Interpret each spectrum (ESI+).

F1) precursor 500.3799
57.0343 : 8 "C3H5O+"; 59.0499 : 100 "C3H7O+"; 115.0753 : 4 "C6H11O2+"; 117.0912 : 61 "C6H13O2+"; 175.1326 : 24 "C9H19O3+"; 233.1745 : 6 "C12H25O4+"
Annotation: [M+NH4]+ of C24H50O9, probably PPG (8), CC(O)COC(C)COC(C)COC(C)COC(C)COC(C)COC(C)COC(C)CO. RT = 6.6 min.
Chance of each structure for C24H50O9 [M+NH4]+: PPG (8), CC(O)COC(C)COC(C)COC(C)COC(C)COC(C)COC(C)COC(C)CO 0.72; CC(O)COC(C)COC(C)COC(C)COCC(C)OCC(C)OCC(C)OCC(C)O 0.06; something else 0.22

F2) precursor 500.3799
57.0343 : 7 "C3H5O+"; 59.0499 : 100 "C3H7O+"; 115.0756 : 5 "C6H11O2+"; 117.0912 : 55 "C6H13O2+"; 175.1331 : 21 "C9H19O3+"; 233.1741 : 6 "C12H25O4+"
Annotation: [M+NH4]+ of C24H50O9, probably PPG (8), CC(O)COC(C)COC(C)COC(C)COC(C)COC(C)COC(C)COC(C)CO. Likely class: Organooxygen compounds. RT = 6.7 min.
Chance of each structure for C24H50O9 [M+NH4]+: PPG (8), CC(O)COC(C)COC(C)COC(C)COC(C)COC(C)COC(C)COC(C)CO 0.72; CC(O)COC(C)COC(C)COC(C)COCC(C)OCC(C)OCC(C)OCC(C)O 0.06; something else 0.22

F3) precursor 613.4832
67.0551 : 11 "C5H7+"; 81.0705 : 12 "C6H9+"; 95.0859 : 21 "C7H11+"; 109.1013 : 13 "C8H13+"; 121.1013 : 10 "C9H13+"; 133.1010 : 8 "C10H13+"; 135.1167 : 8 "C10H15+"; 147.1169 : 12 "C11H15+"; 149.1331 : 10 "C11H17+"; 159.1168 : 9 "C12H15+"; 161.1322 : 13 "C12H17+"; 187.1477 : 8 "C14H19+"; 259.2069 : 12 "C18H27O+"; 261.2212 : 18 "C18H29O+"; 263.2383 : 8 "C18H31O+"; 299.2385 : 9 "C21H31O+"; 335.2558 : 31; 337.1653 : 9; 337.2010 : 13 "C19H29O5+"; 337.2720 : 8 "C21H37O3+"; 521.4369 : 11 "C36H57O2+"; 591.9286 : 7; 595.4715 : 9 "C39H63O4+"; 613.4813 : 100 "C39H65O5+ (precursor)"
Annotation: The ion is C39H65O5+. Likely class: Glycerolipids. RT = 6.6 min

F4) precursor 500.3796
57.0343 : 9 "C3H5O+"; 59.0499 : 100 "C3H7O+"; 99.0810 : 5 "C6H11O+"; 115.0757 : 6 "C6H11O2+"; 117.0912 : 58 "C6H13O2+"; 175.1328 : 21 "C9H19O3+"; 233.1745 : 6 "C12H25O4+"
Annotation: [M+NH4]+ of C24H50O9, probably PPG (8), CC(O)COC(C)COC(C)COC(C)COC(C)COC(C)COC(C)COC(C)CO. RT = 6.7 min.
Chance of each structure for C24H50O9 [M+NH4]+: PPG (8), CC(O)COC(C)COC(C)COC(C)COC(C)COC(C)COC(C)COC(C)CO 0.72; CC(O)COC(C)COC(C)COC(C)COCC(C)OCC(C)OCC(C)OCC(C)O 0.06; something else 0.22

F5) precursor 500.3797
57.0343 : 8 "C3H5O+"; 59.0499 : 100 "C3H7O+"; 115.0759 : 6 "C6H11O2+"; 117.0912 : 58 "C6H13O2+"; 175.1327 : 19 "C9H19O3+"; 233.1746 : 8 "C12H25O4+"
Annotation: [M+NH4]+ of C24H50O9, probably PPG (8), CC(O)COC(C)COC(C)COC(C)COC(C)COC(C)COC(C)COC(C)CO. Likely class: Organooxygen compounds. RT = 6.7 min.
Chance of each structure for C24H50O9 [M+NH4]+: PPG (8), CC(O)COC(C)COC(C)COC(C)COC(C)COC(C)COC(C)COC(C)CO 0.72; CC(O)COC(C)COC(C)COC(C)COCC(C)OCC(C)OCC(C)OCC(C)O 0.06; something else 0.22

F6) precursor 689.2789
50.0424 : 1; 84.9169 : 3; 117.9684 : 2; 231.0988 : 10 "C12H16NaO3+"; 388.2384 : 2; 398.0341 : 3; 527.2249 : 23 "C27H36NaO9+"; 629.2590 : 7; 689.2764 : 100 "C33H46NaO14+ (precursor)"
Annotation: Ion formula probably C33H46NaO14+. RT = 6.3 min

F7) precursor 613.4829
51.9900 : 4; 57.0712 : 6; 67.0551 : 8 "C5H7+"; 81.0704 : 19 "C6H9+"; 81.9130 : 5; 93.0706 : 8 "C7H9+"; 95.0859 : 24 "C7H11+"; 109.1015 : 11 "C8H13+"; 123.1165 : 10 "C9H15+"; 134.0279 : 6; 149.1325 : 13 "C11H17+"; 159.1163 : 9 "C12H15+"; 161.1324 : 7 "C12H17+"; 163.1486 : 6 "C12H19+"; 231.1736 : 5 "C16H23O+"; 259.2073 : 8; 261.2215 : 17 "C18H29O+"; 333.2419 : 10 "C21H33O3+"; 335.2572 : 16 "C21H35O3+"; 337.2732 : 17 "C21H37O3+"; 521.4367 : 9 "C36H57O2+"; 539.4398 : 7; 613.4815 : 100 "C39H65O5+ (precursor)"
Annotation: Ion formula probably C39H65O5+. RT = 6.7 min

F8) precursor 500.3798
57.0343 : 11 "C3H5O+"; 59.0499 : 100 "C3H7O+"; 115.0758 : 5 "C6H11O2+"; 117.0912 : 69 "C6H13O2+"; 175.1330 : 21 "C9H19O3+"; 233.1745 : 5 "C12H25O4+"; 337.2021 : 7
Annotation: [M+NH4]+ of C24H50O9, probably PPG (8), CC(O)COC(C)COC(C)COC(C)COC(C)COC(C)COC(C)COC(C)CO. Likely class: Organooxygen compounds. RT = 6.6 min.
Chance of each structure for C24H50O9 [M+NH4]+: PPG (8), CC(O)COC(C)COC(C)COC(C)COC(C)COC(C)COC(C)COC(C)CO 0.72; CC(O)COC(C)COC(C)COC(C)COCC(C)OCC(C)OCC(C)OCC(C)O 0.06; something else 0.22

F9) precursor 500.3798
57.0343 : 8 "C3H5O+"; 59.0499 : 100 "C3H7O+"; 115.0755 : 4 "C6H11O2+"; 117.0912 : 59 "C6H13O2+"; 175.1329 : 20 "C9H19O3+"; 233.1741 : 6 "C12H25O4+"
Annotation: [M+NH4]+ of C24H50O9, probably PPG (8), CC(O)COC(C)COC(C)COC(C)COC(C)COC(C)COC(C)COC(C)CO. RT = 6.7 min.
Chance of each structure for C24H50O9 [M+NH4]+: PPG (8), CC(O)COC(C)COC(C)COC(C)COC(C)COC(C)COC(C)COC(C)CO 0.72; CC(O)COC(C)COC(C)COC(C)COCC(C)OCC(C)OCC(C)OCC(C)O 0.06; something else 0.22

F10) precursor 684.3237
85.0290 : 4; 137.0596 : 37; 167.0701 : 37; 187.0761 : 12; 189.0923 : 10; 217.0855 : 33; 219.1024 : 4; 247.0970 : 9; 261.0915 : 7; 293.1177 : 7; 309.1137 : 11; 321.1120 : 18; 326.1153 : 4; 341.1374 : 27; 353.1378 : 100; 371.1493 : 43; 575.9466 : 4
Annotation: Formula candidates: C33H50NO14+, score 0.58. If right, neutral C33H46O14, [M+NH4]+. Under C33H50NO14+: assigned ions: 371.1493 C21H23O6+, 353.1378 C21H21O5+, 341.1374 C20H21O5+, 321.1120 C20H17O4+, 309.1137 C19H17O4+, 293.1177 C19H17O3+, 261.0915 C18H13O2+, 247.0970 C14H15O4+, 219.1024 C13H15O3+, 217.0855 C13H13O3+, 187.0761 C12H11O2+, 167.0701 C9H11O3+, 137.0596 C8H9O2+, 85.0290 C4H5O2+. RT = 6.3 min

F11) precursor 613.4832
59.0480 : 5; 67.0552 : 11; 81.0708 : 23 "C6H9+"; 93.0707 : 7 "C7H9+"; 95.0862 : 23 "C7H11+"; 98.0309 : 7; 107.0863 : 8 "C8H11+"; 109.1014 : 10 "C8H13+"; 121.1010 : 13 "C9H13+"; 123.1173 : 8 "C9H15+"; 133.9012 : 7; 135.1171 : 9 "C10H15+"; 145.1023 : 7; 147.1172 : 15 "C11H15+"; 174.0643 : 7; 197.8842 : 7; 261.2221 : 17 "C18H29O+"; 333.2441 : 9 "C21H33O3+"; 335.2599 : 24; 337.1986 : 12; 337.2375 : 9 "C20H33O4+"; 379.4572 : 7; 419.8663 : 7; 613.4823 : 100 "C39H65O5+ (precursor)"
Annotation: Ion formula probably C39H65O5+. RT = 6.7 min

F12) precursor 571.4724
79.0546 : 7 "C6H7+"; 81.0704 : 9 "C6H9+"; 82.8688 : 4; 83.0861 : 13 "C6H11+"; 85.1016 : 3 "C6H13+"; 93.0703 : 14 "C7H9+"; 95.0859 : 10 "C7H11+"; 97.0027 : 3; 97.1016 : 21 "C7H13+"; 105.0698 : 5 "C8H9+"; 107.0856 : 7 "C8H11+"; 109.1014 : 6 "C8H13+"; 111.1173 : 5 "C8H15+"; 119.0860 : 4 "C9H11+"; 121.1015 : 15 "C9H13+"; 131.0861 : 5 "C10H11+"; 135.1171 : 9 "C10H15+"; 145.1012 : 4 "C11H13+"; 149.1315 : 4 "C11H17+"; 161.1325 : 4 "C12H17+"; 219.8485 : 3; 261.2209 : 4 "C18H29O+"; 337.1721 : 5; 337.2105 : 7; 347.1775 : 3; 411.9037 : 3; 539.8438 : 3; 571.4719 : 100 "C37H63O4+ (precursor)"
Annotation: Ion formula probably C37H63O4+. RT = 6.8 min

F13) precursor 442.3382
57.0343 : 12 "C3H5O+"; 59.0499 : 100 "C3H7O+"; 87.9551 : 4; 99.0804 : 6 "C6H11O+"; 115.0758 : 5 "C6H11O2+"; 117.0911 : 47 "C6H13O2+"; 144.9507 : 5; 175.1328 : 20 "C9H19O3+"; 233.1739 : 5 "C12H25O4+"; 318.2072 : 4; 333.3810 : 5; 337.1792 : 7; 337.2167 : 9; 425.3116 : 8 "C21H45O8+"
Annotation: [M+NH4]+ of C21H44O8, probably PPG (7), CC(O)COC(C)COC(C)COC(C)COC(C)COC(C)COC(C)CO. Likely class: Organooxygen compounds. RT = 6.3 min.
Chance of each structure for C21H44O8 [M+NH4]+: PPG (7), CC(O)COC(C)COC(C)COC(C)COC(C)COC(C)COC(C)CO 0.85; CC(O)COCC(C)OCC(C)OCC(C)OCC(C)OCC(C)OCC(C)O 0.03; something else 0.12

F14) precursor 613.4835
59.0230 : 6; 59.9760 : 6; 67.0549 : 9 "C5H7+"; 81.0701 : 11 "C6H9+"; 93.0699 : 8 "C7H9+"; 95.0857 : 12 "C7H11+"; 107.0858 : 8 "C8H11+"; 109.1013 : 17 "C8H13+"; 110.8513 : 8; 123.1172 : 9 "C9H15+"; 135.1163 : 11 "C10H15+"; 145.1008 : 8 "C11H13+"; 147.1171 : 11 "C11H15+"; 149.1319 : 8 "C11H17+"; 151.8800 : 7; 261.2212 : 13 "C18H29O+"; 284.9823 : 8; 335.2584 : 20 "C21H35O3+"; 337.1689 : 10; 337.2069 : 19; 337.2698 : 25; 359.9573 : 7; 613.4807 : 100 "C39H65O5+ (precursor)"
Annotation: The ion is C39H65O5+. RT = 6.6 min

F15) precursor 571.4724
81.0705 : 7 "C6H9+"; 83.0860 : 10 "C6H11+"; 93.0702 : 7 "C7H9+"; 95.0859 : 7 "C7H11+"; 97.1016 : 14 "C7H13+"; 107.0859 : 6 "C8H11+"; 109.1015 : 6 "C8H13+"; 111.1169 : 7 "C8H15+"; 119.0855 : 7 "C9H11+"; 121.1012 : 11 "C9H13+"; 131.0856 : 4 "C10H11+"; 133.1008 : 5 "C10H13+"; 135.1167 : 5 "C10H15+"; 149.1328 : 3 "C11H17+"; 162.0256 : 3; 261.2207 : 3 "C18H29O+"; 289.6992 : 3; 311.2545 : 3; 317.2473 : 3 "C21H33O2+"; 337.1692 : 4; 337.2067 : 5; 508.9120 : 3; 571.4715 : 100 "C37H63O4+ (precursor)"
Annotation: Ion formula probably C37H63O4+. RT = 6.8 min

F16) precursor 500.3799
57.0342 : 7 "C3H5O+"; 59.0499 : 100 "C3H7O+"; 117.0912 : 52 "C6H13O2+"; 175.1328 : 23 "C9H19O3+"; 233.1744 : 8 "C12H25O4+"
Annotation: [M+NH4]+ of C24H50O9, probably PPG (8), CC(O)COC(C)COC(C)COC(C)COC(C)COC(C)COC(C)COC(C)CO. Likely class: Organooxygen compounds. RT = 6.6 min.
Chance of each structure for C24H50O9 [M+NH4]+: PPG (8), CC(O)COC(C)COC(C)COC(C)COC(C)COC(C)COC(C)COC(C)CO 0.72; CC(O)COC(C)COC(C)COC(C)COCC(C)OCC(C)OCC(C)OCC(C)O 0.06; something else 0.22

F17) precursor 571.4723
79.0547 : 5 "C6H7+"; 81.0706 : 8 "C6H9+"; 83.0861 : 12 "C6H11+"; 93.0702 : 9 "C7H9+"; 95.0860 : 9 "C7H11+"; 97.1016 : 15 "C7H13+"; 107.0861 : 6 "C8H11+"; 109.1016 : 5 "C8H13+"; 111.1170 : 6 "C8H15+"; 121.1010 : 9 "C9H13+"; 133.1018 : 4 "C10H13+"; 135.1169 : 9 "C10H15+"; 216.1129 : 3; 261.2212 : 8 "C18H29O+"; 337.1761 : 4; 337.2159 : 8; 568.9308 : 3; 571.4719 : 100 "C37H63O4+ (precursor)"
Annotation: Ion formula probably C37H63O4+. RT = 6.7 min

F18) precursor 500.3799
57.0343 : 7 "C3H5O+"; 59.0499 : 100 "C3H7O+"; 115.0757 : 5 "C6H11O2+"; 117.0912 : 61 "C6H13O2+"; 175.1327 : 21 "C9H19O3+"; 233.1743 : 8 "C12H25O4+"
Annotation: [M+NH4]+ of C24H50O9, probably PPG (8), CC(O)COC(C)COC(C)COC(C)COC(C)COC(C)COC(C)COC(C)CO. Likely class: Organooxygen compounds. RT = 6.6 min.
Chance of each structure for C24H50O9 [M+NH4]+: PPG (8), CC(O)COC(C)COC(C)COC(C)COC(C)COC(C)COC(C)COC(C)CO 0.72; CC(O)COC(C)COC(C)COC(C)COCC(C)OCC(C)OCC(C)OCC(C)O 0.06; something else 0.22

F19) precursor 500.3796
57.0345 : 11 "C3H5O+"; 59.0499 : 100 "C3H7O+"; 101.0966 : 4 "C6H13O+"; 115.0758 : 6 "C6H11O2+"; 117.0913 : 63 "C6H13O2+"; 175.1328 : 33 "C9H19O3+"; 233.1752 : 8 "C12H25O4+"; 324.9046 : 5
Annotation: [M+NH4]+ of C24H50O9, probably PPG (8), CC(O)COC(C)COC(C)COC(C)COC(C)COC(C)COC(C)COC(C)CO. Likely class: Organooxygen compounds. RT = 6.7 min.
Chance of each structure for C24H50O9 [M+NH4]+: PPG (8), CC(O)COC(C)COC(C)COC(C)COC(C)COC(C)COC(C)COC(C)CO 0.72; CC(O)COC(C)COC(C)COC(C)COCC(C)OCC(C)OCC(C)OCC(C)O 0.06; something else 0.22

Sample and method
Organism: Peperomia obtusifolia
Mass spectrometer: Orbitrap Fusion
This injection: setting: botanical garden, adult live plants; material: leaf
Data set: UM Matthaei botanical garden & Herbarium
